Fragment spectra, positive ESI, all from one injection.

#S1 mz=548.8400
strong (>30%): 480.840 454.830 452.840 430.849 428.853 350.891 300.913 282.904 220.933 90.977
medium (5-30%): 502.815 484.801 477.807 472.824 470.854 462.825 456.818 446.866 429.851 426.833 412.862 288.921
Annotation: Reads as inorganic or metal-containing ion. tR 5.2 min.

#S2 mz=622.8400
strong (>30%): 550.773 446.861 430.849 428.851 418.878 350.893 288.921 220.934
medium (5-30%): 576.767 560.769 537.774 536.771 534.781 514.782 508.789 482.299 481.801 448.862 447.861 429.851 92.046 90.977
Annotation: Reads as inorganic or metal-containing ion. tR 4.9 min.

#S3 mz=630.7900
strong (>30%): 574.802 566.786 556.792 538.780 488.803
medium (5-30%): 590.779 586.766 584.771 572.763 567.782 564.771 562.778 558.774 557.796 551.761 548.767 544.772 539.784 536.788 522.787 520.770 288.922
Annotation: Reads as inorganic or metal-containing ion. tR 5.0 min.

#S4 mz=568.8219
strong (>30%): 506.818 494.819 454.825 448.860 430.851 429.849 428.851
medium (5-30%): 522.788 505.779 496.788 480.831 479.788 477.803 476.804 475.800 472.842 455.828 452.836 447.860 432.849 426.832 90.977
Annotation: Reads as inorganic or metal-containing ion. tR 5.1 min.

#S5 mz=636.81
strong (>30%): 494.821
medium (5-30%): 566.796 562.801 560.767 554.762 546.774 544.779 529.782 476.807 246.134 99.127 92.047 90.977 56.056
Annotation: Reads as inorganic or metal-containing ion. tR 5.2 min.

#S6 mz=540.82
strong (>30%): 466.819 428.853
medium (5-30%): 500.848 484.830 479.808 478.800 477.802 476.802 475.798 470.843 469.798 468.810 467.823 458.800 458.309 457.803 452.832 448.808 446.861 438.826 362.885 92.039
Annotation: Reads as inorganic or metal-containing ion. This scan alone may not settle the call. tR 5.0 min.

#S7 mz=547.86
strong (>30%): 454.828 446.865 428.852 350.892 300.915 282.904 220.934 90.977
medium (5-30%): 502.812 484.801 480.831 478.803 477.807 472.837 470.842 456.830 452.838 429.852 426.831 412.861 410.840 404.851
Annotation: Reads as inorganic or metal-containing ion. tR 5.0 min.

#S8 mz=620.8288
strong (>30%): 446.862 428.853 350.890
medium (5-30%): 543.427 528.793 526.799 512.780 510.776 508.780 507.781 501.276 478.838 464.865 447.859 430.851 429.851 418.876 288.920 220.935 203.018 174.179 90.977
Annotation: Reads as inorganic or metal-containing ion. tR 5.0 min.

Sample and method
Sample origin: Nostoc punctiforme
MS platform: Q Exactive
Study design: Nostoc punctiforme wild type and a pks2 knockout mutant were grown on nitrogen-replete (BG11) and nitrogen-free (BG110) agar. Colonies and surrounding agar were extracted to compare metabolite profiles between mutant and wild type.
Preparation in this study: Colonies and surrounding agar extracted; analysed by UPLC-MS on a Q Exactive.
Strain: ATCC 29133 (PCC 73102)
Genotype: pks2 knockout
Extract: colony and surrounding agar
Project: Nostoc punctiforme ATCC 29133
Repository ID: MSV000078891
